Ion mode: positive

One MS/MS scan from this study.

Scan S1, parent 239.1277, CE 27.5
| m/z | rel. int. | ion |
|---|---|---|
| 105.070 | 32 | C8H9+ |
| 119.086 | 34 | C9H11+ |
| 133.101 | 19 | C10H13+ |
| 145.101 | 16 | C11H13+ (C2H6O4 lost) |
| 147.081 | 23 | C10H11O+ (C3H8O3 lost) |
| 147.117 | 18 | C11H15+ (C2H4O4 lost) |
| 157.101 | 15 | C12H13+ (CH6O4 lost) |
| 160.088 | 18 | C11H12O+• |
| 161.060 | 21 | C10H9O2+ (C3H10O2 lost) |
| 161.096 | 18 | C11H13O+ (C2H6O3 lost) |
| 175.112 | 32 | C12H15O+ (CH2O2 + H2O lost) |
| 193.122 | 100 | C12H17O2+ (CH2O2 lost) |
| 221.117 | 57 | C13H17O3+ (H2O lost) |
| 239.128 | 42 | precursor |
Which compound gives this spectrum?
Best ion formula, uncertain: C13H19O4+. The call may need more than this one scan. Confidence 0.63.
